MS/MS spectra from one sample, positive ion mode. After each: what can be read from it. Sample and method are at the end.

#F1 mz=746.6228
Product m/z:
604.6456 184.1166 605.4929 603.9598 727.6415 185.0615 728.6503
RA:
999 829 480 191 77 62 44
Ion formula probably C42H86N2O6P+. What was isolated is the M+1 isotope of that ion. RT = 21.1 min

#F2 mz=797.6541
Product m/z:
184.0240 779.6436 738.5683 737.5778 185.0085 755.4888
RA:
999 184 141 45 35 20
The ion is C46H90N2O6P+. A better scan would help confirm this. RT = 21.3 min

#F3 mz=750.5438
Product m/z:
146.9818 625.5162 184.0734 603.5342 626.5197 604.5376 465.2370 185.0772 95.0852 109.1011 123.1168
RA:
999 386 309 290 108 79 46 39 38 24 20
Ion formula probably C43H77NO7P+. RT = 20.8 min

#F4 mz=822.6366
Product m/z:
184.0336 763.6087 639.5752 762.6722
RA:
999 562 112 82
Ion formula probably C48H89NO7P+. A better scan would help confirm this. Much of the strong signal is not assigned to this ion. RT = 21.6 min

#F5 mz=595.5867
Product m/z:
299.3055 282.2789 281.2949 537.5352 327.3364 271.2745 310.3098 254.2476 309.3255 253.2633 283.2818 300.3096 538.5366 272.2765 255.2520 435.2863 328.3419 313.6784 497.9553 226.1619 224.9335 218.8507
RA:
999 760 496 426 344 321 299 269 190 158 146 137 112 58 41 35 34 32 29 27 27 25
Formula candidates: C36H75N4O2+ (72% of fragment height). RT = 21.3 min

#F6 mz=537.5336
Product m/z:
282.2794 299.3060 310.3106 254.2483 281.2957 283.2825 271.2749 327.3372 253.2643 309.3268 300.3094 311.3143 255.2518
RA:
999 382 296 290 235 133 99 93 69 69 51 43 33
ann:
[C18H36NO+] [C18H39N2O+] [C20H40NO+] [C16H32NO+] [C18H37N2+] - [C16H35N2O+] [C20H43N2O+] [C16H33N2+] [C20H41N2+] - - -
Tentatively N-[2-(hexadecanoylamino)ethyl]hexadecanamide, CCCCCCCCCCCCCCCC(=O)NCCNC(=O)CCCCCCCCCCCCCCC or a related isomer (C34H68N2O2, [M+H]+). Likely class: Fatty Acyls. RT = 21.2 min.
Ranked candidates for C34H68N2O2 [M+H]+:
  N-[2-(hexadecanoylamino)ethyl]hexadecanamide, CCCCCCCCCCCCCCCC(=O)NCCNC(=O)CCCCCCCCCCCCCCC (0.56)
  CCCCCCCCCCCCCCCCCC(=O)NCCNC(=O)CCCCCCCCCCCCC (in silico) (0.04)
  something else (0.40)

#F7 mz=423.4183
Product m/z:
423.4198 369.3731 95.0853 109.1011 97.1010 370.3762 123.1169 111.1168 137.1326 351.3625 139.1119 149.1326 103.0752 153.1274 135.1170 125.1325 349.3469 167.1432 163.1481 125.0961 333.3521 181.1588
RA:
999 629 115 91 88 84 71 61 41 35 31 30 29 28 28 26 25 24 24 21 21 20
Formula candidates: C28H55O2+ (94% of fragment height). The first would be C28H54O2 as [M+H]+. Assuming C28H55O2+: fragments: 369.3731 C24H49O2+, 351.3625 C24H47O+, 349.3469 C24H45O+, 153.1274 C10H17O+, 149.1326 C11H17+, 139.1119 C9H15O+, 137.1326 C10H17+, 135.1170 C10H15+, 125.1325 C9H17+, 123.1169 C9H15+, 111.1168 C8H15+, 109.1011 C8H13+, 103.0752 C5H11O2+, 97.1010 C7H13+, 95.0853 C7H11+. RT = 21.5 min

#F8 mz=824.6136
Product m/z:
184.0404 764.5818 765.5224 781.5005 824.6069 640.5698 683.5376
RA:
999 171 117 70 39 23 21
Ion formula probably C47H87NO8P+. A better scan would help confirm this. RT = 21.4 min

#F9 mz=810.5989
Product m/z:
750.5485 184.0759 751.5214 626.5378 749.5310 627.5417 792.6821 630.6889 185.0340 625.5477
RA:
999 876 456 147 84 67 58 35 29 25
The ion is C46H85NO8P+. RT = 20.9 min

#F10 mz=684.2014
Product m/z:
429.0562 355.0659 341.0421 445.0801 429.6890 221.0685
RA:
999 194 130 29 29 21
Reads as siloxane background ion. A better scan would help confirm this. RT = 21.6 min

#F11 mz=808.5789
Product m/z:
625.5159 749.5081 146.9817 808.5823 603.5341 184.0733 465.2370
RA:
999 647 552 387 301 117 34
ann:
- [C41H75NaO8P+ (C3H9N lost)] [C2H5NaO4P+] [precursor] - - -
Ion formula probably C44H84NNaO8P+. Likely class: Glycerophospholipids. RT = 20.9 min

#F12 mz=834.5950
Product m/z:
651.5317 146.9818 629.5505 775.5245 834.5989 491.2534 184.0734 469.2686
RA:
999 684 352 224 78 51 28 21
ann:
- [C2H5NaO4P+] [C41H73O4+] [C43H77NaO8P+ (C3H9N lost)] [precursor] [C25H41NaO6P+] - -
Ion formula probably C46H86NNaO8P+. Likely class: Glycerophospholipids. RT = 21.1 min

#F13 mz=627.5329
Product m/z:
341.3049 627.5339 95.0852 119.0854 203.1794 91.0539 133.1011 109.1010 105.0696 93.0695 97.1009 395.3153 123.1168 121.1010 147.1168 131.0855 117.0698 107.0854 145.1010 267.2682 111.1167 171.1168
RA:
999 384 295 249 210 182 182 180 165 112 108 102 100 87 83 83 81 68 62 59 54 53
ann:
[C21H41O3+] [precursor] [C7H11+] [C9H11+] [C15H23+] [C7H7+] [C10H13+] [C8H13+] [C8H9+] [C7H9+] [C7H13+] [C24H43O4+] [C9H15+] [C9H13+] [C11H15+] [C10H11+] [C9H9+] [C8H11+] [C11H13+] [C18H35O+] [C8H15+] [C13H15+]
Ion formula probably C41H71O4+. RT = 20.9 min

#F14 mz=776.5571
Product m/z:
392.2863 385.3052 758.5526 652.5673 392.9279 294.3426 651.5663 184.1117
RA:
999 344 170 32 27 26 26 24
Ion formula probably C45H79NO7P+. A better scan would help confirm this. RT = 21.3 min

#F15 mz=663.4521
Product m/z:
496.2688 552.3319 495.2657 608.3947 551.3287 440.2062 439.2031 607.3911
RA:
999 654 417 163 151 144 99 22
[M+H]+ of C42H63O4P, probably Tris(2,4-di-tert-butylphenyl)phosphate, CC(C)(C)c1ccc(OP(=O)(Oc2ccc(C(C)(C)C)cc2C(C)(C)C)Oc2ccc(C(C)(C)C)cc2C(C)(C)C)c(C(C)(C)C)c1. RT = 21.0 min

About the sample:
Source: Homo sapiens
Study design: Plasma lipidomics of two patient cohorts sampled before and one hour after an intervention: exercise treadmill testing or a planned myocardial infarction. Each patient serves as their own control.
Extract: modified Folch chloroform/methanol
Material: plasma
Method: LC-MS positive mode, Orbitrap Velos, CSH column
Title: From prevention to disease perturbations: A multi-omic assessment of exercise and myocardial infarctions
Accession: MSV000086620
